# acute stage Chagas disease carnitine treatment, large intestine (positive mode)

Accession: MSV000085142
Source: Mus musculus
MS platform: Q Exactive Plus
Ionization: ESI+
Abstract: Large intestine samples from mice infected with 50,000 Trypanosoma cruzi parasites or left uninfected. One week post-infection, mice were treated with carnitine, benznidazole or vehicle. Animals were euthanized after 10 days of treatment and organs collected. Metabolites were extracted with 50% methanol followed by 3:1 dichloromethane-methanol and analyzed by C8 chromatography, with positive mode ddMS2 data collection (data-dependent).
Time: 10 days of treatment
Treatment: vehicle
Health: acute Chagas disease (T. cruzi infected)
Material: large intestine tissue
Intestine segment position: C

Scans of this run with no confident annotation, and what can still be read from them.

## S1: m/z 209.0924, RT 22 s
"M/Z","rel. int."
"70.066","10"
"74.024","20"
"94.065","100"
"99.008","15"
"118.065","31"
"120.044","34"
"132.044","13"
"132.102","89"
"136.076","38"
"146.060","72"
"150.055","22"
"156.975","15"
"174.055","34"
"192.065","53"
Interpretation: Likely Kynurenine, Nc1ccccc1C(=O)CC(N)C(=O)O (C10H12N2O3, [M+H]+). (p = 0.88).
Ranked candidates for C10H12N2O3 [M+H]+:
  0.88 Kynurenine, Nc1ccccc1C(=O)CC(N)C(=O)O
  0.12 none of these
Fragment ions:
  70.066 = C4H8N+
  74.024 = C2H4NO2+
  94.065 = C6H8N+ (piece *c1ccccc1N)
  99.008 = C4H3O3+
  118.065 = C8H8N+
  120.044 = C7H6NO+ (piece *C(=O)c1ccccc1N)
  132.044 = C8H6NO+
  136.076 = C8H10NO+ (piece *CC(=O)c1ccccc1N)
  146.060 = C9H8NO+
  150.055 = C8H8NO2+
  174.055 = C10H8NO2+
  192.065 = C10H10NO3+

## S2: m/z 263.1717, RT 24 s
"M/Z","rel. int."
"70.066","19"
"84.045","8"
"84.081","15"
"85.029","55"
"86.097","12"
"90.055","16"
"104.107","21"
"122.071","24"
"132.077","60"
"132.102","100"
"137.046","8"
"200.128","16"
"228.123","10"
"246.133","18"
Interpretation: Ion formula probably C10H23N4O4+. Another ion of the same compound would help confirm this. (p = 0.82).
Fragment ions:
  70.066 = C4H8N+
  84.045 = C4H6NO+
  84.081 = C5H10N+
  85.029 = C4H5O2+
  86.097 = C5H12N+
  90.055 = C3H8NO2+
  104.107 = C5H14NO+
  122.071 = C6H8N3+
  132.077 = C4H10N3O2+
  132.102 = C6H14NO2+
  137.046 = C5H5N4O+

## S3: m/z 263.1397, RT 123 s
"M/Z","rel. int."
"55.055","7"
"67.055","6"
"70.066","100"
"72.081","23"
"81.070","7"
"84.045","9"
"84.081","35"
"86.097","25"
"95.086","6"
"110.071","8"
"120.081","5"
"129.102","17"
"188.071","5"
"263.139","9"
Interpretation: Likely Prolylyphenylalanine, O=C(O)C(Cc1ccccc1)NC(=O)C1CCCN1 or a close isomer (C14H18N2O3, [M+H]+). Likely class: Carboxylic acids and derivatives. (p = 0.73).
Ranked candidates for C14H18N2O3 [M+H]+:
  0.73 Prolylyphenylalanine, O=C(O)C(Cc1ccccc1)NC(=O)C1CCCN1
  0.27 none of these
Fragment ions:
  55.055 = C4H7+
  67.055 = C5H7+
  70.066 = C4H8N+
  72.081 = C4H10N+
  81.070 = C6H9+
  84.045 = C4H6NO+
  84.081 = C5H10N+
  86.097 = C5H12N+
  95.086 = C7H11+
  120.081 = C8H10N+
  129.102 = C6H13N2O+
  188.071 = C11H10NO2+
  263.139 = precursor

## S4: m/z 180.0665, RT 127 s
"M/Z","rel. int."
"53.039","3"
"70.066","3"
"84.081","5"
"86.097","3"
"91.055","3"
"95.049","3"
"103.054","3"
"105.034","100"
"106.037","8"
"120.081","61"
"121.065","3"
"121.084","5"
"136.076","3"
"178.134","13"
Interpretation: Likely Hippuric acid, O=C(O)CNC(=O)c1ccccc1 (C9H9NO3, [M+H]+). Likely class: Benzene and substituted derivatives. (p = 0.72).
Ranked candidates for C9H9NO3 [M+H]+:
  0.72 Hippuric acid, O=C(O)CNC(=O)c1ccccc1
  0.28 none of these
Fragment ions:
  105.034 = C7H5O+ benzoyl

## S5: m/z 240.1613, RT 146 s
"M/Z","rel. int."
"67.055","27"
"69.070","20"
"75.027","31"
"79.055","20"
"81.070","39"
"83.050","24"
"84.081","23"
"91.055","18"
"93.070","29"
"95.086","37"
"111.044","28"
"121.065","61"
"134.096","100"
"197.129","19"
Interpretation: Ion formula probably C13H22NO3+. (p = 0.69).
Fragment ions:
  67.055 = C5H7+
  69.070 = C5H9+
  79.055 = C6H7+
  81.070 = C6H9+
  83.050 = C5H7O+
  84.081 = C5H10N+
  91.055 = C7H7+
  93.070 = C7H9+
  95.086 = C7H11+
  111.044 = C6H7O2+
  121.065 = C8H9O+
  134.096 = C9H12N+

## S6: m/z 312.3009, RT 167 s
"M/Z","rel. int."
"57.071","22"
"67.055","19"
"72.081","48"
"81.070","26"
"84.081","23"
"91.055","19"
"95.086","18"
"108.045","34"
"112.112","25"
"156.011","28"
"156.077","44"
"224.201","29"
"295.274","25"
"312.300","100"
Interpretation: Ion C18H38N3O+, likely [M+H]+ of C18H37N3O; structure open. Likely class: Carboximidic acids and derivatives. (p = 0.78).
Fragment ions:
  57.071 = C4H9+
  67.055 = C5H7+
  72.081 = C4H10N+
  81.070 = C6H9+
  84.081 = C5H10N+
  91.055 = C7H7+
  95.086 = C7H11+
  108.045 = C6H6NO+
  112.112 = C7H14N+
  224.201 = C14H26NO+
  295.274 = C18H35N2O+
  312.300 = precursor

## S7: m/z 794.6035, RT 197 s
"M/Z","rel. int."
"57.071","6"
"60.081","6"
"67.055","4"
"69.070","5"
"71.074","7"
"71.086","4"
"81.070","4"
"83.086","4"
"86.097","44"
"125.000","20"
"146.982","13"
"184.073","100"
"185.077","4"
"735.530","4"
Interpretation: Ion formula probably C44H86NNaO7P+. Likely class: Glycerophospholipids. Another ion of the same compound would help confirm this. (p = 0.87).
Fragment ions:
  57.071 = C4H9+
  60.081 = C3H10N+
  67.055 = C5H7+
  69.070 = C5H9+
  71.086 = C5H11+
  86.097 = C5H12N+
  146.982 = C2H5NaO4P+

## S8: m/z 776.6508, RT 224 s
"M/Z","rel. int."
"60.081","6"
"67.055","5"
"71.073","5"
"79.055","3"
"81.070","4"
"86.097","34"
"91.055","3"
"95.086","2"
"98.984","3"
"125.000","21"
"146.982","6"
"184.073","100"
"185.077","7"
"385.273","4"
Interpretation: Likely the lipid PC O-36:0 (C44H90NO7P, [M+H]+). (p = 0.75).
Fragment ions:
  60.081 = C3H10N+
  67.055 = C5H7+
  81.070 = C6H9+
  86.097 = C5H12N+
  125.000 = C2H6O4P+
  184.073 = C5H15NO4P+

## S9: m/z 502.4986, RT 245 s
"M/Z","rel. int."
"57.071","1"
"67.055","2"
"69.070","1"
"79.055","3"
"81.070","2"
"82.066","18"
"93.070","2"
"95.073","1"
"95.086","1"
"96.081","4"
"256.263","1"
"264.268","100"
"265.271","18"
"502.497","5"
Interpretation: Composition C34H64NO+; not identified further.

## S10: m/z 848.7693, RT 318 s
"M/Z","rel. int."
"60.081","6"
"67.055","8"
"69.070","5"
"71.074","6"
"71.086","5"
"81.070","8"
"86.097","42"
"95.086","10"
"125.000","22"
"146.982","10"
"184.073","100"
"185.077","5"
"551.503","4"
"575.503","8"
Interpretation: Small ions: 95.086 C7H11+, 86.097 C5H12N+, 81.070 C6H9+, 71.086 C5H11+, 67.055 C5H7+, 60.081 C3H10N+.

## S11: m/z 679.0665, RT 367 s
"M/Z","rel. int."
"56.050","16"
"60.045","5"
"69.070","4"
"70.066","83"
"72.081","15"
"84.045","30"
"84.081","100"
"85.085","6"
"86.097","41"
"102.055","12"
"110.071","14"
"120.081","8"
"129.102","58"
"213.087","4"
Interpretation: Small ions: 120.081 C8H10N+, 110.071 C5H8N3+, 102.055 C4H8NO2+, 86.097 C5H12N+, 84.081 C5H10N+, 84.045 C4H6NO+, 72.081 C4H10N+, 70.066 C4H8N+, 60.045 C2H6NO+, 56.050 C3H6N+. Commonly read as 86.097 (leucine or isoleucine immonium), 84.081 (lysine or pipecolate immonium), 84.045 (glutamate or glutamine fragment), though other structures fit.

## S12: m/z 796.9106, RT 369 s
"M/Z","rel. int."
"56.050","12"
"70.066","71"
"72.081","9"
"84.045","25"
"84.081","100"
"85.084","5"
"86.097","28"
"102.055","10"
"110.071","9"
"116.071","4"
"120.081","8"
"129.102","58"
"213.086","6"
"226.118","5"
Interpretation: Small ions: 120.081 C8H10N+, 110.071 C5H8N3+, 102.055 C4H8NO2+, 86.097 C5H12N+, 84.081 C5H10N+, 84.045 C4H6NO+, 72.081 C4H10N+, 70.066 C4H8N+, 56.050 C3H6N+. Commonly read as 84.081 (lysine or pipecolate immonium), 84.045 (glutamate or glutamine fragment), 70.066 (proline immonium), though other structures fit.

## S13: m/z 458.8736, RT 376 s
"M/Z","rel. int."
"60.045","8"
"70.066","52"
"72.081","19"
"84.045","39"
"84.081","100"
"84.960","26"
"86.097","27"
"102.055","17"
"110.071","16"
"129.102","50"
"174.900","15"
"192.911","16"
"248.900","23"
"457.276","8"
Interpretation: Likely inorganic or metal-containing ion. A better scan would help confirm this. (p = 0.77)
